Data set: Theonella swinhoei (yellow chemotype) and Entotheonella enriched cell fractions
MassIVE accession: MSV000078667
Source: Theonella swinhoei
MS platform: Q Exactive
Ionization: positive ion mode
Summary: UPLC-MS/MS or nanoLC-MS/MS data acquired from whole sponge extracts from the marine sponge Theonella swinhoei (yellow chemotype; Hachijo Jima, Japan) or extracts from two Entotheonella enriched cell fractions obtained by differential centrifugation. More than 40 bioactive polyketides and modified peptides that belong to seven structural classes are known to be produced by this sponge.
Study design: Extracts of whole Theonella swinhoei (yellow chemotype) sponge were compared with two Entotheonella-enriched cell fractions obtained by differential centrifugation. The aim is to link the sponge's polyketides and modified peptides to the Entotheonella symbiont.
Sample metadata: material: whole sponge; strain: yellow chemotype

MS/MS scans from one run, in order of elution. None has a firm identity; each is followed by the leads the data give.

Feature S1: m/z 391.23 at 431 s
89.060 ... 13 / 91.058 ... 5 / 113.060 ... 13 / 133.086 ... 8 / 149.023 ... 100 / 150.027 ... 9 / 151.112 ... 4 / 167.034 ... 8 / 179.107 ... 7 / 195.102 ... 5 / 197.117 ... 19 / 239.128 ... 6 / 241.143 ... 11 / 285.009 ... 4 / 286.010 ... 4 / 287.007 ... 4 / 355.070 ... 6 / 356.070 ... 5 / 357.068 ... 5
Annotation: Fragments with one fitting formula: 113.060 C6H9O2+, 89.060 C4H9O2+.

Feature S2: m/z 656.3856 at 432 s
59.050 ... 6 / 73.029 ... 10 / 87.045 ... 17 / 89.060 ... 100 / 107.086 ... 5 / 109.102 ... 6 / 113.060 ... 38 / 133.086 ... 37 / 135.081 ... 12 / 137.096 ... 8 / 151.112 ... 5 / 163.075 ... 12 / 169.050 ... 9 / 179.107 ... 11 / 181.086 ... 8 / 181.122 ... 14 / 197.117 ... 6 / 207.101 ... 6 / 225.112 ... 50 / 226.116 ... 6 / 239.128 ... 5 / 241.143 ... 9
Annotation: Fragments with one fitting formula: 137.096 C9H13O+, 135.081 C9H11O+, 113.060 C6H9O2+, 109.102 C8H13+, 107.086 C8H11+, 89.060 C4H9O2+, 87.045 C4H7O2+, 73.029 C3H5O2+, 59.050 C3H7O+. Often a marker: 89.060 (polyethylene glycol unit); isomers are possible.

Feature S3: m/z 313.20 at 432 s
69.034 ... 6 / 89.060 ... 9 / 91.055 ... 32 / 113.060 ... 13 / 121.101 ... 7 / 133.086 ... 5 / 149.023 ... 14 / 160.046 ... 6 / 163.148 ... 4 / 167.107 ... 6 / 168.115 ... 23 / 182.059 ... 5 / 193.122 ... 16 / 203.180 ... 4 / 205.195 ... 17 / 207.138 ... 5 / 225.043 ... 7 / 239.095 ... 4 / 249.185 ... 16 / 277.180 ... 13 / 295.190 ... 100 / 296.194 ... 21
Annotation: Fragments with one fitting formula: 121.101 C9H13+, 113.060 C6H9O2+, 91.055 C7H7+, 89.060 C4H9O2+, 69.034 C4H5O+. Often a marker: 91.055 (benzyl or tropylium); isomers are possible.

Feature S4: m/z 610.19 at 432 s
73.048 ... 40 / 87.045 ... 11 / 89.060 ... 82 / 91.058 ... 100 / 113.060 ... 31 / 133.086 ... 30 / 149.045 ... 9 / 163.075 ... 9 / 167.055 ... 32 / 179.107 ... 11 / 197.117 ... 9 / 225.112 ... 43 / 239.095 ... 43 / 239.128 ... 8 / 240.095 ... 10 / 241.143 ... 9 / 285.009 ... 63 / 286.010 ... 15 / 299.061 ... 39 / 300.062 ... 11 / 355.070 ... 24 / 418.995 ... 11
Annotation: Fragments with one fitting formula: 113.060 C6H9O2+, 89.060 C4H9O2+, 87.045 C4H7O2+. Often a marker: 89.060 (polyethylene glycol unit); isomers are possible.

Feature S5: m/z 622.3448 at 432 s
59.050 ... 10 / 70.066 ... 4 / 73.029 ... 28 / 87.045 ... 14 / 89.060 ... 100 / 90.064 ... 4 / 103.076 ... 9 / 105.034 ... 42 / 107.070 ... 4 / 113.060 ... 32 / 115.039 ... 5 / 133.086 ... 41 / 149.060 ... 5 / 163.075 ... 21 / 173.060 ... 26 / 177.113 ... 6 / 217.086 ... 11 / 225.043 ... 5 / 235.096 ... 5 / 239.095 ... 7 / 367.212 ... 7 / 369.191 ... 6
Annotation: Fragments with one fitting formula: 115.039 C5H7O3+, 113.060 C6H9O2+, 103.076 C5H11O2+, 89.060 C4H9O2+, 87.045 C4H7O2+, 73.029 C3H5O2+, 59.050 C3H7O+. Often a marker: 89.060 (polyethylene glycol unit); isomers are possible.

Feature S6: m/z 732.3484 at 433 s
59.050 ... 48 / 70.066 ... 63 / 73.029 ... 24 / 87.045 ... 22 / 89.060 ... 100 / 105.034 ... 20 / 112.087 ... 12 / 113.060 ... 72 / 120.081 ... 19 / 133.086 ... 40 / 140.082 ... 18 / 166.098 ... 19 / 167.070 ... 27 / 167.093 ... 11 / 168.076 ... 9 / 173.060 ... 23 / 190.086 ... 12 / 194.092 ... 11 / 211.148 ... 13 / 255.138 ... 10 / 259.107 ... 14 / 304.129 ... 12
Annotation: Fragments with one fitting formula: 166.098 C8H12N3O+, 120.081 C8H10N+, 113.060 C6H9O2+, 112.087 C5H10N3+, 89.060 C4H9O2+, 87.045 C4H7O2+, 73.029 C3H5O2+, 70.066 C4H8N+, 59.050 C3H7O+. Often a marker: 120.081 (phenylalanine immonium), 89.060 (polyethylene glycol unit), 70.066 (proline immonium); isomers are possible.

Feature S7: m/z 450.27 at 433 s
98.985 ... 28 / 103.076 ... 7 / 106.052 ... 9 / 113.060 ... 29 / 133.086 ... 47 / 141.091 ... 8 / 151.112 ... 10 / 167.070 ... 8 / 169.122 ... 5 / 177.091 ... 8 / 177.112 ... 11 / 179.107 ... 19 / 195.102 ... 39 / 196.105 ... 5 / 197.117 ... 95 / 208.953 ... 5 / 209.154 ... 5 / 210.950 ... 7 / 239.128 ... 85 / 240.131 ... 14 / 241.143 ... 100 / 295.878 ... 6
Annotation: Fragments with one fitting formula: 113.060 C6H9O2+, 103.076 C5H11O2+.

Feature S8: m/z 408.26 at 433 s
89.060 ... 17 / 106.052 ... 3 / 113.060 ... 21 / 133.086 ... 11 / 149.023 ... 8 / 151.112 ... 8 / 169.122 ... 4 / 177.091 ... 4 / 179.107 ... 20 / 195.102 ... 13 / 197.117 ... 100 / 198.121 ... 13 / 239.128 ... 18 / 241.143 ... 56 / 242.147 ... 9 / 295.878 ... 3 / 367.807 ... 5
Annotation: Fragments with one fitting formula: 113.060 C6H9O2+, 89.060 C4H9O2+. Often a marker: 89.060 (polyethylene glycol unit); isomers are possible.

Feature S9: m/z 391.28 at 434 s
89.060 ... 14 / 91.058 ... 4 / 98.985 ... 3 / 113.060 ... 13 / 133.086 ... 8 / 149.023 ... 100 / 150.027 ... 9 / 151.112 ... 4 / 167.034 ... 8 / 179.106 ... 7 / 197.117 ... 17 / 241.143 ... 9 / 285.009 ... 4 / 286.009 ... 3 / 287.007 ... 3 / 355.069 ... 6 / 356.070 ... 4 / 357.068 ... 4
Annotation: Fragments with one fitting formula: 113.060 C6H9O2+, 89.060 C4H9O2+.

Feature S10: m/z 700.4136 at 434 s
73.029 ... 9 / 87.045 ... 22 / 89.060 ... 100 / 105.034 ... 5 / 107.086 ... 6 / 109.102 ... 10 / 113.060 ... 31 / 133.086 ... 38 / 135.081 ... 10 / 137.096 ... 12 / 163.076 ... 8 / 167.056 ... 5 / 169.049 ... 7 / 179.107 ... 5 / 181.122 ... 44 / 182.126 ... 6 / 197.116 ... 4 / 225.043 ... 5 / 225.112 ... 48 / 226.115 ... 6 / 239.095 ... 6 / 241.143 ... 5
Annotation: Fragments with one fitting formula: 137.096 C9H13O+, 135.081 C9H11O+, 113.060 C6H9O2+, 109.102 C8H13+, 107.086 C8H11+, 89.060 C4H9O2+, 87.045 C4H7O2+, 73.029 C3H5O2+. Often a marker: 89.060 (polyethylene glycol unit); isomers are possible.

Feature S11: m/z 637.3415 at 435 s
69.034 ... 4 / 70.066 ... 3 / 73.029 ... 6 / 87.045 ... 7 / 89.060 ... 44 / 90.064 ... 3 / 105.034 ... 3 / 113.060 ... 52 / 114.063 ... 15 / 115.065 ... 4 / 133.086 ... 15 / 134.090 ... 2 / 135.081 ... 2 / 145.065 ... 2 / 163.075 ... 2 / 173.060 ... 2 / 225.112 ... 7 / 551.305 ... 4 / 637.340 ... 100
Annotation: Fragments with one fitting formula: 113.060 C6H9O2+, 89.060 C4H9O2+, 87.045 C4H7O2+, 73.029 C3H5O2+, 70.066 C4H8N+, 69.034 C4H5O+. Often a marker: 89.060 (polyethylene glycol unit); isomers are possible.

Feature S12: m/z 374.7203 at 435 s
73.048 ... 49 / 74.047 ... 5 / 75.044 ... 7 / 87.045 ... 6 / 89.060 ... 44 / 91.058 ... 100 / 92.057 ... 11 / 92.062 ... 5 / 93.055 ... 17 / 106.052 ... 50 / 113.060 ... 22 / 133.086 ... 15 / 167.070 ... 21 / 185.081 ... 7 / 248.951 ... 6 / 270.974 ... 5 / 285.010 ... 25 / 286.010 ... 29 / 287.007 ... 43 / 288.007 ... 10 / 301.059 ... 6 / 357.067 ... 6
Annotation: Fragments with one fitting formula: 113.060 C6H9O2+, 93.055 C3H9O3+, 89.060 C4H9O2+, 87.045 C4H7O2+, 75.044 C3H7O2+. Often a marker: 89.060 (polyethylene glycol unit); isomers are possible.

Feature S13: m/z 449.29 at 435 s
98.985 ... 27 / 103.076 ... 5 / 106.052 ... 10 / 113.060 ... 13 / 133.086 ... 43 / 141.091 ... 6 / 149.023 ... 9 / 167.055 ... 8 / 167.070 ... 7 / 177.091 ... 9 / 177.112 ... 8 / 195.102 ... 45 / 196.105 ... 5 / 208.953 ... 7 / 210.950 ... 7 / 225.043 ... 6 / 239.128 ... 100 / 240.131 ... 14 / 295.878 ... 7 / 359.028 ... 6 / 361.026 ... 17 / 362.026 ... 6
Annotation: Fragments with one fitting formula: 113.060 C6H9O2+, 103.076 C5H11O2+.

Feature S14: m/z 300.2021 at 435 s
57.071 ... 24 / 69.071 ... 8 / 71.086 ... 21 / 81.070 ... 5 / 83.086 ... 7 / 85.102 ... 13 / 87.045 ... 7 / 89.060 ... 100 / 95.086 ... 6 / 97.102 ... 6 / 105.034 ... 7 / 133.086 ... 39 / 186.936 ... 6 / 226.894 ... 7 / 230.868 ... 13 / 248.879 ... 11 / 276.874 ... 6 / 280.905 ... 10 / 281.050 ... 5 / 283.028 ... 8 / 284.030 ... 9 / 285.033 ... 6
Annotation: Fragments with one fitting formula: 97.102 C7H13+, 95.086 C7H11+, 89.060 C4H9O2+, 87.045 C4H7O2+, 85.102 C6H13+, 83.086 C6H11+, 81.070 C6H9+, 71.086 C5H11+, 69.071 C5H9+. Often a marker: 89.060 (polyethylene glycol unit); isomers are possible.

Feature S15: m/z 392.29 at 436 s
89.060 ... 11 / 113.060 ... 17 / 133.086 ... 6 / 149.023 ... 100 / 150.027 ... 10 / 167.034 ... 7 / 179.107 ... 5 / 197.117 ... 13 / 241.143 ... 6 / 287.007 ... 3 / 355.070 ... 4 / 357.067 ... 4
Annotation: Fragments with one fitting formula: 113.060 C6H9O2+, 89.060 C4H9O2+.

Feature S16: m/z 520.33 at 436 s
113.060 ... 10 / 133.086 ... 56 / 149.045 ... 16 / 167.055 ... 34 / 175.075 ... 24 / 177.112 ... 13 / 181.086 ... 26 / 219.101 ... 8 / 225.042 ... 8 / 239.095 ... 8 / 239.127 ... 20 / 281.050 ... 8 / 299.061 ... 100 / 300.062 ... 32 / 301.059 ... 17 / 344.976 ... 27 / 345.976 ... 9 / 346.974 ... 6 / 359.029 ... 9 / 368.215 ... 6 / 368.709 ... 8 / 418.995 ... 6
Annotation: Likely siloxane background ion.

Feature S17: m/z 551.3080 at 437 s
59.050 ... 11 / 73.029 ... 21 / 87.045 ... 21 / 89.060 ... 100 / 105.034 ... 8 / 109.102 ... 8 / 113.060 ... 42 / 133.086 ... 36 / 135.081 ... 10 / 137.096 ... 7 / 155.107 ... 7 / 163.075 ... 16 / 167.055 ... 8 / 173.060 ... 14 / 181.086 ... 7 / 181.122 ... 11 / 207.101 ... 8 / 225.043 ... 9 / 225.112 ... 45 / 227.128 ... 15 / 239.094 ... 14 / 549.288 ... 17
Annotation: Fragments with one fitting formula: 135.081 C9H11O+, 113.060 C6H9O2+, 109.102 C8H13+, 89.060 C4H9O2+, 87.045 C4H7O2+, 73.029 C3H5O2+, 59.050 C3H7O+. Often a marker: 89.060 (polyethylene glycol unit); isomers are possible.

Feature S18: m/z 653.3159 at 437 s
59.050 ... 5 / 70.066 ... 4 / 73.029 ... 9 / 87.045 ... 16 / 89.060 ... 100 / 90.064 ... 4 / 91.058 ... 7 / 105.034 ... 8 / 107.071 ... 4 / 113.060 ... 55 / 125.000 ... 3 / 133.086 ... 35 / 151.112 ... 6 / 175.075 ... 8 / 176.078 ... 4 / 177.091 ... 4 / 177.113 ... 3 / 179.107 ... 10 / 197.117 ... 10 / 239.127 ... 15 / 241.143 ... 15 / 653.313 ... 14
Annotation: Fragments with one fitting formula: 113.060 C6H9O2+, 89.060 C4H9O2+, 87.045 C4H7O2+, 73.029 C3H5O2+, 59.050 C3H7O+. Often a marker: 89.060 (polyethylene glycol unit); isomers are possible.

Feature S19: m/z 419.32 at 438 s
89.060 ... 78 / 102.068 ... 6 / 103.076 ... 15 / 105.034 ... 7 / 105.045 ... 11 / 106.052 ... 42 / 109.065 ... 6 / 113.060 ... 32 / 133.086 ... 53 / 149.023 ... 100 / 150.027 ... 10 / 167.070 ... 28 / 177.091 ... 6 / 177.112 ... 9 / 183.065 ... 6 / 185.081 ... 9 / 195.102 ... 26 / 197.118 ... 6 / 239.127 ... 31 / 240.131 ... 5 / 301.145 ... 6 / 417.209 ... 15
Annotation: Fragments with one fitting formula: 113.060 C6H9O2+, 109.065 C7H9O+, 103.076 C5H11O2+, 89.060 C4H9O2+. Often a marker: 89.060 (polyethylene glycol unit); isomers are possible.

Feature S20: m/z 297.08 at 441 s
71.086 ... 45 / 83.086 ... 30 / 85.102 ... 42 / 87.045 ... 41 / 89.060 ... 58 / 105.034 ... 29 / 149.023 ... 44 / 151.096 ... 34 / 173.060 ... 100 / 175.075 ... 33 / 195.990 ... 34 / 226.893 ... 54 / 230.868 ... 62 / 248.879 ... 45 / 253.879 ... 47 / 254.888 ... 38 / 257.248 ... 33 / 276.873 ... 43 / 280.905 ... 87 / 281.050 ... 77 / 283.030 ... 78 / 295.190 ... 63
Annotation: Fragments with one fitting formula: 89.060 C4H9O2+, 87.045 C4H7O2+, 85.102 C6H13+, 83.086 C6H11+, 71.086 C5H11+. Often a marker: 89.060 (polyethylene glycol unit); isomers are possible.

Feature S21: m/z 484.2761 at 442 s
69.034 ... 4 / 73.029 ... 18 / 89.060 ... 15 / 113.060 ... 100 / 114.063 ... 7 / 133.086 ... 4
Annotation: Fragments with one fitting formula: 113.060 C6H9O2+, 89.060 C4H9O2+, 73.029 C3H5O2+.

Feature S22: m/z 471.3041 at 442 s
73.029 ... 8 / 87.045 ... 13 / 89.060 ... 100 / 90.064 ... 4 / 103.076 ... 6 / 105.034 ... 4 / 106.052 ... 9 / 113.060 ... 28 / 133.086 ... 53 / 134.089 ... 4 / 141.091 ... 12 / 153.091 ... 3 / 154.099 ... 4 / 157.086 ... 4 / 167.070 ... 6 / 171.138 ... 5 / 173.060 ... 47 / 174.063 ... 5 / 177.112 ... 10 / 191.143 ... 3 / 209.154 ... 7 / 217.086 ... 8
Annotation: Fragments with one fitting formula: 113.060 C6H9O2+, 103.076 C5H11O2+, 89.060 C4H9O2+, 87.045 C4H7O2+, 73.029 C3H5O2+. Often a marker: 89.060 (polyethylene glycol unit); isomers are possible.
